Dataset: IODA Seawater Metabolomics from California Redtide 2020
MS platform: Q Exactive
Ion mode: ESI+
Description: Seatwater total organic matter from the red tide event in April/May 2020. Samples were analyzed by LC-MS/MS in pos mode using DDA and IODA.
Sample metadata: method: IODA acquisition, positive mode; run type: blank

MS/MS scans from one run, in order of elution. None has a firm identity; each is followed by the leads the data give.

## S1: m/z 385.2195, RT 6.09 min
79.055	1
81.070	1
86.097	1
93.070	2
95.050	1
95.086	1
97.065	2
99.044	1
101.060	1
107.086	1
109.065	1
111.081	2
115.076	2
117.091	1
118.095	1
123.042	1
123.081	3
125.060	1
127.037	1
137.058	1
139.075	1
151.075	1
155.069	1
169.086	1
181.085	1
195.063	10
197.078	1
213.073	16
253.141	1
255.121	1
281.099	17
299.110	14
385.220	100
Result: Ion formula probably C18H34NaO7+. Confidence 0.57.
Fragment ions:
- m/z 385.220 C18H34NaO7+ (precursor)
- m/z 299.110 C12H20NaO7+ (loss of C6H14)
- m/z 255.121 C11H20NaO5+
- m/z 213.073 C8H14NaO5+
- m/z 197.078 C8H14NaO4+
- m/z 195.063 C8H12NaO4+
- m/z 181.085 C8H14NaO3+
- m/z 169.086 C9H13O3+
- m/z 155.069 C6H12NaO3+
- m/z 151.075 C9H11O2+
- m/z 139.075 C8H11O2+
- m/z 137.058 C6H10NaO2+
- m/z 127.037 C4H8NaO3+
- m/z 125.060 C7H9O2+
- m/z 123.042 C5H8NaO2+
- m/z 117.091 C6H13O2+
- m/z 115.076 C6H11O2+
- m/z 111.081 C7H11O+
- m/z 109.065 C7H9O+
- m/z 107.086 C8H11+
- m/z 101.060 C5H9O2+
- m/z 99.044 C5H7O2+
- m/z 97.065 C6H9O+
- m/z 95.086 C7H11+
- m/z 95.050 C6H7O+
- m/z 93.070 C7H9+
- m/z 81.070 C6H9+
- m/z 79.055 C6H7+
Structure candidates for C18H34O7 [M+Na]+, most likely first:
- CCCCCCCCCC(=O)OCC1OC(OCC)C(O)C(O)C1O (0.18)
- CCCCCCCCCC(=O)OCC(O)C1OC(OCC)C(O)C1O (0.05)
- 2-[1-(1,1-dibutoxyethoxy)ethyl]hexanedioic acid, CCCCOC(C)(OCCCC)OC(C)C(CCCC(=O)O)C(=O)O (0.05)
- something else (0.72)

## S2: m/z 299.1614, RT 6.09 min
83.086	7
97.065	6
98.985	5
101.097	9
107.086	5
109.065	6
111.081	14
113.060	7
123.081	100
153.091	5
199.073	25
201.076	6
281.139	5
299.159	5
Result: [M+H]+ of C12H27O6P; best candidate, uncertain: Bis(2-butoxyethyl) hydrogen phosphate, CCCCOCCOP(=O)(O)OCCOCCCC. A better scan would help confirm this. Confidence 0.56.
Fragment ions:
- m/z 199.073 C6H16O5P+
- m/z 153.091 C9H13O2+
- m/z 113.060 C6H9O2+
- m/z 111.081 C7H11O+
- m/z 109.065 C7H9O+
- m/z 107.086 C8H11+
- m/z 101.097 C6H13O+
- m/z 98.985 H4O4P+
- m/z 97.065 C6H9O+
- m/z 83.086 C6H11+
Structure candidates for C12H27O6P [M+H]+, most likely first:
- Bis(2-butoxyethyl) hydrogen phosphate, CCCCOCCOP(=O)(O)OCCOCCCC (0.56)
- something else (0.44)

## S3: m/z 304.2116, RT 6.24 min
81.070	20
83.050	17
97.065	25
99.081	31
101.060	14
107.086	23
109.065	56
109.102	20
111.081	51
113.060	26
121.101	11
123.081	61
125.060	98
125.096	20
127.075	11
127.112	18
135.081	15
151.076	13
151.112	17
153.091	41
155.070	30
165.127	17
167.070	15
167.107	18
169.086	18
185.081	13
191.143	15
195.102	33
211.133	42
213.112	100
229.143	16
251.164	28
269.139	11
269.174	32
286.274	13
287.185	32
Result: C15H30NO5+; most likely C15H26O5 as [M+NH4]+. No structure assigned. Confidence 0.97.
Fragment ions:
- m/z 251.164 C15H23O3+ (loss of 2 H2O + NH3)
- m/z 229.143 C12H21O4+ (loss of C3H9NO)
- m/z 211.133 C12H19O3+ (loss of C3H11NO2)
- m/z 191.143 C13H19O+
- m/z 167.107 C10H15O2+
- m/z 167.070 C9H11O3+
- m/z 165.127 C11H17O+
- m/z 155.070 C8H11O3+
- m/z 153.091 C9H13O2+
- m/z 151.112 C10H15O+
- m/z 151.076 C9H11O2+
- m/z 127.112 C8H15O+
- m/z 127.075 C7H11O2+
- m/z 125.096 C8H13O+
- m/z 125.060 C7H9O2+
- m/z 113.060 C6H9O2+
- m/z 111.081 C7H11O+
- m/z 109.102 C8H13+
- m/z 109.065 C7H9O+
- m/z 107.086 C8H11+
- m/z 101.060 C5H9O2+
- m/z 99.081 C6H11O+
- m/z 97.065 C6H9O+
- m/z 83.050 C5H7O+
- m/z 81.070 C6H9+

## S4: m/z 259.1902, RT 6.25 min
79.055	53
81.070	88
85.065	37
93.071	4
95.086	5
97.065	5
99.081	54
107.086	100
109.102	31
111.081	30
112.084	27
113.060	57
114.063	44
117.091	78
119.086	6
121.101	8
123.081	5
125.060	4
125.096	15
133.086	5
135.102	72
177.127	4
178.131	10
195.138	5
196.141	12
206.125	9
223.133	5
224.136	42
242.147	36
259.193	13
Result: C14H27O4+; most likely C14H26O4 as [M+H]+. No structure assigned. Confidence 0.85.
Fragment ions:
- m/z 259.193 C14H27O4+ (precursor)
- m/z 195.138 C12H19O2+ (loss of C2H8O2)
- m/z 177.127 C12H17O+ (loss of C2H10O3)
- m/z 135.102 C6H15O3+
- m/z 125.096 C8H13O+
- m/z 125.060 C7H9O2+
- m/z 119.086 C9H11+
- m/z 117.091 C6H13O2+
- m/z 113.060 C6H9O2+
- m/z 111.081 C7H11O+
- m/z 109.102 C8H13+
- m/z 107.086 C8H11+
- m/z 99.081 C6H11O+
- m/z 97.065 C6H9O+
- m/z 95.086 C7H11+
- m/z 93.071 C7H9+
- m/z 85.065 C5H9O+
- m/z 81.070 C6H9+
- m/z 79.055 C6H7+

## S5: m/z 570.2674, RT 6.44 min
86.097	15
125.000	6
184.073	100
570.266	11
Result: Tentative formulas, best first: C29H41NNaO9+, score 0.51. The first would be C29H41NO9 as [M+Na]+. Assuming C29H41NNaO9+: peaks explained: 184.073 C10H11NNaO+, 86.097 C5H12N+. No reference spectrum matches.

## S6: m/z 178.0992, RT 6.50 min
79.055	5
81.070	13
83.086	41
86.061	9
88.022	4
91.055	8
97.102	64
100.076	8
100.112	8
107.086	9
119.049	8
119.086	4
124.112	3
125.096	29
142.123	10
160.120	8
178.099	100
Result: [M+H]+ of C8H16ClNO; best candidate, uncertain: 8-chlorooctanamide, NC(=O)CCCCCCCCl. Confidence 0.63.
Fragment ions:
- m/z 178.099 C8H17ClNO+ (precursor)
- m/z 142.123 C8H16NO+ (loss of HCl)
- m/z 124.112 C8H14N+ (loss of H3ClO)
- m/z 100.112 C6H14N+ (loss of C2H3ClO)
- m/z 100.076 C5H10NO+ (loss of C3H7Cl)
- m/z 97.102 C7H13+ (loss of CH4ClNO)
- m/z 86.061 C4H8NO+ (loss of C4H9Cl)
- m/z 83.086 C6H11+ (loss of C2H6ClNO)
- m/z 81.070 C6H9+ (loss of C2H8ClNO)
- m/z 79.055 C6H7+ (loss of C2H10ClNO)
Structure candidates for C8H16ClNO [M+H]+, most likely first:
- 8-chlorooctanamide, NC(=O)CCCCCCCCl (0.63)
- something else (0.37)

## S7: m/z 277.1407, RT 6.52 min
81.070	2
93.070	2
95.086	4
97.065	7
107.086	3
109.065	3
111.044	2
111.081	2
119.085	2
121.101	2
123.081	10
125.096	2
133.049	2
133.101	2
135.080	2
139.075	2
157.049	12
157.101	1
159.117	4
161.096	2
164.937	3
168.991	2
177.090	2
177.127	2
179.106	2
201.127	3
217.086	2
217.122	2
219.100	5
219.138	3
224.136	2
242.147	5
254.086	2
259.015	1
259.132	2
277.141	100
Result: Ion formula probably C14H22NaO4+. Confidence 0.83.
Fragment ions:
- m/z 277.141 C14H22NaO4+ (precursor)
- m/z 259.132 C14H20NaO3+ (loss of H2O)
- m/z 219.138 C14H19O2+ (loss of H3NaO2)
- m/z 219.100 C11H16NaO3+ (loss of C3H6O)
- m/z 201.127 C14H17O+ (loss of H5NaO3)
- m/z 179.106 C11H15O2+ (loss of C3H7NaO2)
- m/z 177.127 C12H17O+
- m/z 161.096 C11H13O+
- m/z 159.117 C12H15+
- m/z 157.101 C12H13+
- m/z 157.049 C7H9O4+
- m/z 139.075 C8H11O2+
- m/z 133.049 C5H9O4+
- m/z 125.096 C8H13O+
- m/z 119.085 C9H11+
- m/z 111.081 C7H11O+
- m/z 111.044 C6H7O2+
- m/z 109.065 C7H9O+
- m/z 107.086 C8H11+
- m/z 97.065 C6H9O+
- m/z 95.086 C7H11+
- m/z 93.070 C7H9+
- m/z 81.070 C6H9+

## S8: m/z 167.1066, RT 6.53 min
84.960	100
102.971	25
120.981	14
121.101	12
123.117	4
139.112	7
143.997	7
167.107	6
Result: Ion formula probably C10H15O2+. Much of the strong signal is not assigned to this ion.

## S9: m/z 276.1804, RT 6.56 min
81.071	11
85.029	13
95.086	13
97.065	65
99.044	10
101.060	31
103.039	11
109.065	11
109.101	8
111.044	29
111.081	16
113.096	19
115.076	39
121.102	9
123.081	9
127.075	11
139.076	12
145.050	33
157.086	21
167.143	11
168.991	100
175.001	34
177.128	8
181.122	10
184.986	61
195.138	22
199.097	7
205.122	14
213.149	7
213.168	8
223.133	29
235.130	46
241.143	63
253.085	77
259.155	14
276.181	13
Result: C13H26NO5+; most likely C13H22O5 as [M+NH4]+. No structure assigned. Confidence 0.86.
Fragment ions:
- m/z 276.181 C13H26NO5+ (precursor)
- m/z 259.155 C13H23O5+ (loss of NH3)
- m/z 241.143 C13H21O4+ (loss of H2O + NH3)
- m/z 223.133 C13H19O3+ (loss of 2 H2O + NH3)
- m/z 213.149 C12H21O3+ (loss of CH5NO2)
- m/z 205.122 C13H17O2+ (loss of H9NO3)
- m/z 199.097 C10H15O4+ (loss of C3H11NO)
- m/z 195.138 C12H19O2+ (loss of CH7NO3)
- m/z 181.122 C11H17O2+ (loss of C2H9NO3)
- m/z 177.128 C12H17O+ (loss of CH9NO4)
- m/z 167.143 C11H19O+
- m/z 157.086 C8H13O3+
- m/z 145.050 C6H9O4+
- m/z 139.076 C8H11O2+
- m/z 127.075 C7H11O2+
- m/z 115.076 C6H11O2+
- m/z 113.096 C7H13O+
- m/z 111.081 C7H11O+
- m/z 111.044 C6H7O2+
- m/z 109.101 C8H13+
- m/z 109.065 C7H9O+
- m/z 103.039 C4H7O3+
- m/z 101.060 C5H9O2+
- m/z 99.044 C5H7O2+
- m/z 97.065 C6H9O+
- m/z 95.086 C7H11+
- m/z 85.029 C4H5O2+
- m/z 81.071 C6H9+

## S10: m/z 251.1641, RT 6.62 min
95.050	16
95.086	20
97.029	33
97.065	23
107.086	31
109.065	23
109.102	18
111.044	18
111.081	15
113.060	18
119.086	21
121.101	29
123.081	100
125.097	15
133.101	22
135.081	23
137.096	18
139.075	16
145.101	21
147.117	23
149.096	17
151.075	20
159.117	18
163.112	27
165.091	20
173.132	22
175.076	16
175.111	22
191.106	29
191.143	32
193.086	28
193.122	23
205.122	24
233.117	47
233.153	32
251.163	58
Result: C15H23O3+; most likely C15H22O3 as [M+H]+. No structure assigned. Confidence 0.86.
Fragment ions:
- m/z 251.163 C15H23O3+ (precursor)
- m/z 205.122 C13H17O2+ (loss of C2H6O)
- m/z 193.122 C12H17O2+ (loss of C3H6O)
- m/z 193.086 C11H13O3+ (loss of C4H10)
- m/z 191.143 C13H19O+ (loss of C2H4O2)
- m/z 175.111 C12H15O+ (loss of C3H8O2)
- m/z 173.132 C13H17+ (loss of C2H6O3)
- m/z 165.091 C10H13O2+ (loss of C5H10O)
- m/z 163.112 C11H15O+ (loss of C4H8O2)
- m/z 159.117 C12H15+ (loss of C3H8O3)
- m/z 151.075 C9H11O2+
- m/z 149.096 C10H13O+
- m/z 147.117 C11H15+
- m/z 145.101 C11H13+
- m/z 139.075 C8H11O2+
- m/z 125.097 C8H13O+
- m/z 119.086 C9H11+
- m/z 113.060 C6H9O2+
- m/z 111.081 C7H11O+
- m/z 111.044 C6H7O2+
- m/z 109.102 C8H13+
- m/z 109.065 C7H9O+
- m/z 107.086 C8H11+
- m/z 97.065 C6H9O+
- m/z 97.029 C5H5O2+
- m/z 95.086 C7H11+
- m/z 95.050 C6H7O+

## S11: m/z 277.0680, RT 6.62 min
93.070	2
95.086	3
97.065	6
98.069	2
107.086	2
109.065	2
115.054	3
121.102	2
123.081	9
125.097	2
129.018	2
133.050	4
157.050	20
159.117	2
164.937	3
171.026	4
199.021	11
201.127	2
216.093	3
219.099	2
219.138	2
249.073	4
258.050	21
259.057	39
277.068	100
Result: Mass differences fit H2O to 259.057, C6H6 to 199.021. Tentative formulas, best first: C12H14NaO6+, score 0.81. The first would be C12H14O6 as [M+Na]+. Assuming C12H14NaO6+: peaks explained: 259.057 C12H12NaO5+, 199.021 C6H8NaO6+, 171.026 C5H8NaO5+, 157.050 C7H9O4+, 133.050 C5H9O4+, 129.018 C5H5O4+, 125.097 C8H13O+, 115.054 C9H7+, 109.065 C7H9O+, 107.086 C8H11+, 97.065 C6H9O+, 95.086 C7H11+, 93.070 C7H9+. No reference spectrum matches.

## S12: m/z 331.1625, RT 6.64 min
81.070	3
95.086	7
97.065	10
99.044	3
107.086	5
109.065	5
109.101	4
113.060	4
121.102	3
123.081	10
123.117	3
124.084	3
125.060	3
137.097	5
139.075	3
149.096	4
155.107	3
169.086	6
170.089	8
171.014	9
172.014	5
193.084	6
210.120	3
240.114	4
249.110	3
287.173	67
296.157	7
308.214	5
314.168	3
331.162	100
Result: Ion formula probably C16H24N2NaO4+. Confidence 0.75.
Fragment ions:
- m/z 331.162 C16H24N2NaO4+ (precursor)
- m/z 287.173 C15H24N2NaO2+ (loss of CO2)
- m/z 249.110 C12H18NaO4+ (loss of C4H6N2)
- m/z 193.084 C9H14NaO3+
- m/z 169.086 C9H13O3+
- m/z 155.107 C9H15O2+
- m/z 149.096 C10H13O+
- m/z 139.075 C8H11O2+
- m/z 125.060 C7H9O2+
- m/z 123.117 C9H15+
- m/z 113.060 C6H9O2+
- m/z 109.101 C8H13+
- m/z 109.065 C7H9O+
- m/z 107.086 C8H11+
- m/z 99.044 C5H7O2+
- m/z 97.065 C6H9O+
- m/z 95.086 C7H11+
- m/z 81.070 C6H9+

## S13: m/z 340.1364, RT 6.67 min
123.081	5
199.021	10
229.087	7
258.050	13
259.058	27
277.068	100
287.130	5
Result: Tentative formulas, best first: C20H22NO2S+, score 0.49; C14H23NNaO7+, score 0.18. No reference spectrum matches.

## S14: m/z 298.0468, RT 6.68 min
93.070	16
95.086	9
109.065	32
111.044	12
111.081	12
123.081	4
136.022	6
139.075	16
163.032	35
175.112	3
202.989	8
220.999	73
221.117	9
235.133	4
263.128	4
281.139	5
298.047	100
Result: Small ions: 111.081 C7H11O+, 111.044 C6H7O2+, 109.065 C7H9O+, 95.086 C7H11+, 93.070 C7H9+. No confident formula. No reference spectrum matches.

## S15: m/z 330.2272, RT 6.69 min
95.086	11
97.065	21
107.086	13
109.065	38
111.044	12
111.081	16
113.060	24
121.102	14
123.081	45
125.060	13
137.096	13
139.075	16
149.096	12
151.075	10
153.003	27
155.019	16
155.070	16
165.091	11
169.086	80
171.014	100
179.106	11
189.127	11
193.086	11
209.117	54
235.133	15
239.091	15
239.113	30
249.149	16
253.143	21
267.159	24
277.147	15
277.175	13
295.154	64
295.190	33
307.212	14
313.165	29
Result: C17H32NO5+; most likely C17H28O5 as [M+NH4]+. No structure assigned. Confidence 0.94.
Fragment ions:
- m/z 295.190 C17H27O4+ (loss of H2O + NH3)
- m/z 253.143 C14H21O4+ (loss of C3H11NO)
- m/z 249.149 C15H21O3+ (loss of C2H11NO2)
- m/z 235.133 C14H19O3+ (loss of C3H13NO2)
- m/z 179.106 C11H15O2+
- m/z 169.086 C9H13O3+
- m/z 165.091 C10H13O2+
- m/z 155.070 C8H11O3+
- m/z 151.075 C9H11O2+
- m/z 149.096 C10H13O+
- m/z 139.075 C8H11O2+
- m/z 125.060 C7H9O2+
- m/z 113.060 C6H9O2+
- m/z 111.081 C7H11O+
- m/z 111.044 C6H7O2+
- m/z 109.065 C7H9O+
- m/z 107.086 C8H11+
- m/z 97.065 C6H9O+
- m/z 95.086 C7H11+

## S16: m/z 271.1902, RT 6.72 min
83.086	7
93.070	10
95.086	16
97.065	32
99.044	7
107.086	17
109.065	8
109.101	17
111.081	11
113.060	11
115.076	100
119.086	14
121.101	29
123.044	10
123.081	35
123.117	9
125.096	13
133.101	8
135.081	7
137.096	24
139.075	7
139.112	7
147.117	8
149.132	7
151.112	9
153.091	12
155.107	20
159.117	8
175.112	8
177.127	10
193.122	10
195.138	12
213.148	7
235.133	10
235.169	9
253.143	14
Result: C15H27O4+; most likely C15H26O4 as [M+H]+. No structure assigned. Confidence 0.86.
Fragment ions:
- m/z 213.148 C12H21O3+ (loss of C3H6O)
- m/z 195.138 C12H19O2+ (loss of C3H8O2)
- m/z 193.122 C12H17O2+ (loss of C3H10O2)
- m/z 177.127 C12H17O+ (loss of C3H10O3)
- m/z 175.112 C12H15O+ (loss of C3H12O3)
- m/z 159.117 C12H15+
- m/z 155.107 C9H15O2+
- m/z 153.091 C9H13O2+
- m/z 151.112 C10H15O+
- m/z 149.132 C11H17+
- m/z 147.117 C11H15+
- m/z 139.112 C9H15O+
- m/z 139.075 C8H11O2+
- m/z 125.096 C8H13O+
- m/z 123.117 C9H15+
- m/z 123.044 C7H7O2+
- m/z 119.086 C9H11+
- m/z 115.076 C6H11O2+
- m/z 113.060 C6H9O2+
- m/z 111.081 C7H11O+
- m/z 109.101 C8H13+
- m/z 109.065 C7H9O+
- m/z 107.086 C8H11+
- m/z 99.044 C5H7O2+
- m/z 97.065 C6H9O+
- m/z 95.086 C7H11+
- m/z 93.070 C7H9+
- m/z 83.086 C6H11+
